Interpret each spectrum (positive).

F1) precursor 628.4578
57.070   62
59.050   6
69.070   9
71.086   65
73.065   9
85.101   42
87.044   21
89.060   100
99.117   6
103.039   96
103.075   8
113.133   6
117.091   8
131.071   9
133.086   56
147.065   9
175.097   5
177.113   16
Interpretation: Fragments with one fitting formula: 133.086 C6H13O3+, 131.071 C6H11O3+, 117.091 C6H13O2+, 113.133 C8H17+, 103.075 C5H11O2+, 103.039 C4H7O3+, 99.117 C7H15+, 89.060 C4H9O2+, 87.044 C4H7O2+, 85.101 C6H13+, 73.065 C4H9O+, 71.086 C5H11+, 69.070 C5H9+, 59.050 C3H7O+, 57.070 C4H9+. Often a marker: 133.086 (polyethylene glycol unit), 89.060 (polyethylene glycol unit); isomers are possible. No formula scored well. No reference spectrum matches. Retention time: 350 s.

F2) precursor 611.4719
57.070   38 C4H9+
69.070   4 C5H9+
71.086   45 C5H11+
72.026   3
73.065   5 C4H9O+
83.086   6 C6H11+
85.101   32 C6H13+
87.044   8 C4H7O2+
89.060   100 C4H9O2+
99.117   3
111.116   4
113.133   3
117.091   6 C6H13O2+
133.086   58 C6H13O3+
177.113   12 C8H17O4+
353.398   3
514.783   3
603.326   3
Interpretation: [M+H]+ of C32H66O10; a weak lead is CCCCCCCCCCCCCCOCCOCCOCCOCCOCCOCCOCCOCCOCCO or something close to it. Class: Organooxygen compounds. Retention time: 361 s.
Structure candidates for C32H66O10 [M+H]+, most likely first: CCCCCCCCCCCCCCOCCOCCOCCOCCOCCOCCOCCOCCOCCO: 0.56; none of these: 0.44

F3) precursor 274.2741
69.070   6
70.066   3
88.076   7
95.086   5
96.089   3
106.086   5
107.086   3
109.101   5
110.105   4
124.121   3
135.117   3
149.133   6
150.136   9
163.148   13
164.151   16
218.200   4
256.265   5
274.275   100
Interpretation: Ion formula probably C16H36NO2+. Retention time: 396 s.

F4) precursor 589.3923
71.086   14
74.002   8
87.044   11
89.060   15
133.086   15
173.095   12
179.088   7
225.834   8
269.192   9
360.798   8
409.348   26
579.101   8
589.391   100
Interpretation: Ion formula probably C29H58NaO10+. Retention time: 352 s.

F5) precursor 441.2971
58.898   5
69.070   7 C5H9+
81.070   12 C6H9+
95.086   19 C7H11+
109.101   13 C8H13+
123.117   9 C9H15+
135.117   9 C10H15+
147.118   7 C11H15+
175.149   7 C13H19+
191.178   8
381.336   9
423.363   8
441.298   100 C26H42NaO4+ (precursor)
Interpretation: [M+Na]+ of C26H42O4; a weak lead is Diisononyl phthalate, CC(C)CCCCCCOC(=O)c1ccccc1C(=O)OCCCCCCC(C)C or something close to it. A better scan would help confirm this. Retention time: 444 s.
Structure candidates for C26H42O4 [M+Na]+, most likely first: Diisononyl phthalate, CC(C)CCCCCCOC(=O)c1ccccc1C(=O)OCCCCCCC(C)C: 0.57; none of these: 0.43

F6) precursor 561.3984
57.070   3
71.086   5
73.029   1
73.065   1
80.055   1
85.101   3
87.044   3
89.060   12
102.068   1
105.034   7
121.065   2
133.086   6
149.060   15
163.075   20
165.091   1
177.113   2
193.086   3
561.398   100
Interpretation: Fragments with one fitting formula: 133.086 C6H13O3+, 121.065 C8H9O+, 89.060 C4H9O2+, 87.044 C4H7O2+, 85.101 C6H13+, 73.029 C3H5O2+, 71.086 C5H11+, 57.070 C4H9+. Often a marker: 133.086 (polyethylene glycol unit), 89.060 (polyethylene glycol unit); isomers are possible. Candidate ion formulas, none certain: C30H57O9+ (score 0.46, explains 91%). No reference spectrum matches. Retention time: 337 s.

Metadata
Source: Homo sapiens
MS platform: Q Exactive
Preparation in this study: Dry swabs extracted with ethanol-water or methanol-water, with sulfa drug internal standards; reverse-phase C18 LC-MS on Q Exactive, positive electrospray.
Extract: ethanol-water (1:1)
Material: nasal cavity swab
Treatment: bacteriophage therapy with antibiotics
Method: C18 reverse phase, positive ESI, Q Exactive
Clinical group: Staphylococcus aureus device infection
Time: day 18
Data set: Bacteriophage
